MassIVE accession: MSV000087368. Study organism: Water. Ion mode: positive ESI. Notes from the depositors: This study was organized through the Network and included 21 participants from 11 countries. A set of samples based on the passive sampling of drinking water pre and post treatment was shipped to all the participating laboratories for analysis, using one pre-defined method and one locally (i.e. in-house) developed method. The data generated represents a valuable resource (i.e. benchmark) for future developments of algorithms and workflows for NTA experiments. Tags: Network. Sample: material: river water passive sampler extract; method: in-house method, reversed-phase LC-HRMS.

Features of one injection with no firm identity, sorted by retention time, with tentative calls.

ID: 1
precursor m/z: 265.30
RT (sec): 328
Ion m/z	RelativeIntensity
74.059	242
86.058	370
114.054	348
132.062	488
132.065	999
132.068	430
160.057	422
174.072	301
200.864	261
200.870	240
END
No formula scored well. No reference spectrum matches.

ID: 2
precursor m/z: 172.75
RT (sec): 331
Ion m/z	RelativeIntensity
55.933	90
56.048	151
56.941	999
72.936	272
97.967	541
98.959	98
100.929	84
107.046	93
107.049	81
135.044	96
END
Likely inorganic or metal-containing ion. This scan alone may not settle the call. Estimated probability 0.78.

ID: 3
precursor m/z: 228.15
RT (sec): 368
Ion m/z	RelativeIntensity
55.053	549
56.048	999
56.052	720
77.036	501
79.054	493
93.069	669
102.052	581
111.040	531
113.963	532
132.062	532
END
No formula scored well. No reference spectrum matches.

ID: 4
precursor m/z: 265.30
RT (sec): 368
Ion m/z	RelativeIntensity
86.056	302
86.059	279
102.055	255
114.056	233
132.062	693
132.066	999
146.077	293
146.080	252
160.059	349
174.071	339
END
No formula scored well. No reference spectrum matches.

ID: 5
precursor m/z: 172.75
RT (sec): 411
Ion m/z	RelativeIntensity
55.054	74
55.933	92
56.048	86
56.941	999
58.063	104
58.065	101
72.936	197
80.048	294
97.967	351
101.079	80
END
Likely inorganic or metal-containing ion. This scan alone may not settle the call. Estimated probability 0.78.

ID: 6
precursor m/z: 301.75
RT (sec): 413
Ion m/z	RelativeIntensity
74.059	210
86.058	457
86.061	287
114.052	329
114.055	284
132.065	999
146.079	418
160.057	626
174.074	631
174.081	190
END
By mass alone: 86.061 C4H8NO+. No formula scored well. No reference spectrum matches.

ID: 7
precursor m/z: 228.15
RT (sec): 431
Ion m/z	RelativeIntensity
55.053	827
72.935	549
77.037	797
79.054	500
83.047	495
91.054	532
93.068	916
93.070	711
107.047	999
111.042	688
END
By mass alone: 93.070 C7H9+, 79.054 C6H7+. No formula scored well. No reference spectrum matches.

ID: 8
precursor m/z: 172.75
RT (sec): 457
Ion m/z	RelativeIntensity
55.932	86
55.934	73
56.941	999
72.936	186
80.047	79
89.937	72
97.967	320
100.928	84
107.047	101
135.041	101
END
Likely inorganic or metal-containing ion. Estimated probability 0.80.

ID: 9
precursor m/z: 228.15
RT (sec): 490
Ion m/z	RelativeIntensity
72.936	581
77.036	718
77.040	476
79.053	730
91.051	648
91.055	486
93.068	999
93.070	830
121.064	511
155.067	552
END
By mass alone: 93.070 C7H9+. No formula scored well. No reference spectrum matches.

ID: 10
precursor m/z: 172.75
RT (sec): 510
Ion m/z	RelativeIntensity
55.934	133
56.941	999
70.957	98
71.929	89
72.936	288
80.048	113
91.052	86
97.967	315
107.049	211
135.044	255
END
Likely inorganic or metal-containing ion. Estimated probability 0.80.

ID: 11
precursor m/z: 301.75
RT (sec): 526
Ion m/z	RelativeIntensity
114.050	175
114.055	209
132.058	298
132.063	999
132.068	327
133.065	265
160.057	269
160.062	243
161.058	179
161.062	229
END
No formula scored well. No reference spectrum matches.

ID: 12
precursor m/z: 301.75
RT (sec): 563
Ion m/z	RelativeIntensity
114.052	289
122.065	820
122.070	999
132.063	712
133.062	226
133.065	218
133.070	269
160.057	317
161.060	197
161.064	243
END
No formula scored well. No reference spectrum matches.

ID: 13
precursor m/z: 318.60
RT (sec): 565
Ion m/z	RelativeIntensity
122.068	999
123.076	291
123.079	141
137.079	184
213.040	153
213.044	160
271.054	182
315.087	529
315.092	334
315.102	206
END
No formula scored well. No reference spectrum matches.

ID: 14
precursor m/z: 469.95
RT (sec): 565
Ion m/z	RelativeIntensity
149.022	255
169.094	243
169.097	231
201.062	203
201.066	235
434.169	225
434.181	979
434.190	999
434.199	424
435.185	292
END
By mass alone: 169.097 C8H13N2O2+. No formula scored well. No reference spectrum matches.

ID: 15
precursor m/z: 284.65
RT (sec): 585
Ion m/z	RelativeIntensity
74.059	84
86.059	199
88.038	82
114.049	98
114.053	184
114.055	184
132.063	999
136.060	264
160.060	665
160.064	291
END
No formula scored well. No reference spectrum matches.

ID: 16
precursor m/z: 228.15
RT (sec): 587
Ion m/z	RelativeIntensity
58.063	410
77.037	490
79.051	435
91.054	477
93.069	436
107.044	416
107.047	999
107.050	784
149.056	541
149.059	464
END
No formula scored well. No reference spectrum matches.

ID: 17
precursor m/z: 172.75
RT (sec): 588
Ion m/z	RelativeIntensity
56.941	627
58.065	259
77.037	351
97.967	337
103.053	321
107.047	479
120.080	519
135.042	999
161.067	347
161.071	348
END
No formula scored well. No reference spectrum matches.

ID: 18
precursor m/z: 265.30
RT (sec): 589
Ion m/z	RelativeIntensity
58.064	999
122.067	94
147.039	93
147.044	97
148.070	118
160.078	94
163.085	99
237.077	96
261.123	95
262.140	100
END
No formula scored well. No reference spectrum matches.

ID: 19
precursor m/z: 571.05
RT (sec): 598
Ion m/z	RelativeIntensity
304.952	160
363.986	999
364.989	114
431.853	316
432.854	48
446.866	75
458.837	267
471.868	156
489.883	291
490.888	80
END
Likely inorganic or metal-containing ion. Estimated probability 0.80.

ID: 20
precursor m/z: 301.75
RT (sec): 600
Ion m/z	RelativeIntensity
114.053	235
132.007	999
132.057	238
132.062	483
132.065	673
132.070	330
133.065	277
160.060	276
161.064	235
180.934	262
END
No formula scored well. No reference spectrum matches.

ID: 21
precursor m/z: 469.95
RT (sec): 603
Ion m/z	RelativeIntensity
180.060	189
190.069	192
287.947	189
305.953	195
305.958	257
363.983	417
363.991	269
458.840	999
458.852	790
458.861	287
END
Likely inorganic or metal-containing ion. Estimated probability 0.65.

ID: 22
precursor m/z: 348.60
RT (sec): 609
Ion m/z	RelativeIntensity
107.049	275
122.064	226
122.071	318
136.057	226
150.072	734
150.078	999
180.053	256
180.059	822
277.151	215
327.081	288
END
By mass alone: 122.071 C6H8N3+. No formula scored well. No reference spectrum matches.

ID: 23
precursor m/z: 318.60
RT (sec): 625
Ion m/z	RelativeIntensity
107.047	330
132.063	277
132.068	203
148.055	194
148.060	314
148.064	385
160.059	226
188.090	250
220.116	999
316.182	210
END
No formula scored well. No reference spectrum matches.

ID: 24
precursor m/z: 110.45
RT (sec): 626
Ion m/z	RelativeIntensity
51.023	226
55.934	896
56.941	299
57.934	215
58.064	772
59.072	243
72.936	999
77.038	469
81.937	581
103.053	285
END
No formula scored well. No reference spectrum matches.

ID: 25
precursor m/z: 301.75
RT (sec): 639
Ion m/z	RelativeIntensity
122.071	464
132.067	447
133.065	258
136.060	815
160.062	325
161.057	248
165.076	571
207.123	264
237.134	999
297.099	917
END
No formula scored well. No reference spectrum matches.

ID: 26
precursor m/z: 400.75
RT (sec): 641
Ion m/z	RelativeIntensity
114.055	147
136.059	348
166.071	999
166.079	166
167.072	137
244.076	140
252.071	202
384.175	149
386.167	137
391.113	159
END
By mass alone: 114.055 C5H8NO2+. No formula scored well. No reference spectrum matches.

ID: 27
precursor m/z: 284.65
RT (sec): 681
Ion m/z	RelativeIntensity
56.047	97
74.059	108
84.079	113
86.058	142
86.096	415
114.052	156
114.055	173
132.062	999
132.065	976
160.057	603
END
No formula scored well. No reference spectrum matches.

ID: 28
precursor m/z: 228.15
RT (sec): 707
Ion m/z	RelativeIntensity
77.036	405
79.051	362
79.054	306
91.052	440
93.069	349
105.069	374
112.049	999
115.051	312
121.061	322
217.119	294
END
By mass alone: 79.054 C6H7+. No formula scored well. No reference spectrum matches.

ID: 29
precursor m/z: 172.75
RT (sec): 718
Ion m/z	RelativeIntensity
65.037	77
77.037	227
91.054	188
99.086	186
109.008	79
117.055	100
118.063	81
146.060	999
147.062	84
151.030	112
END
No formula scored well. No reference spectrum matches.

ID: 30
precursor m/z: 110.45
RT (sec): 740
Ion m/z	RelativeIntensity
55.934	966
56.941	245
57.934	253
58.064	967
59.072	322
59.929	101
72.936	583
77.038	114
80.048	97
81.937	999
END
No formula scored well. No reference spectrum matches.

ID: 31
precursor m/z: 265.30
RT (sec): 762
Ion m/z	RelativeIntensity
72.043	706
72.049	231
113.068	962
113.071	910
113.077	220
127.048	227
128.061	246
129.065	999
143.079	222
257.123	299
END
No formula scored well. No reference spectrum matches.

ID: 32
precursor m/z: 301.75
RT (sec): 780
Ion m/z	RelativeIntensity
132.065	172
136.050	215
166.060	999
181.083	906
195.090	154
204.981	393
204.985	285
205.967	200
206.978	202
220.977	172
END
No formula scored well. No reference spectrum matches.

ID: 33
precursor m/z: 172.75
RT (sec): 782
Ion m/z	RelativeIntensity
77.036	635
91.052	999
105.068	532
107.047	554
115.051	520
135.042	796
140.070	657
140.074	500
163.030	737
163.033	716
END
No formula scored well. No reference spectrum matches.

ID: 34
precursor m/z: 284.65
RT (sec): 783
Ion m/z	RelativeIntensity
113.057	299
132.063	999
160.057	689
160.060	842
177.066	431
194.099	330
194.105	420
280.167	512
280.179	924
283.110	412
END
No formula scored well. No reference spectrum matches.
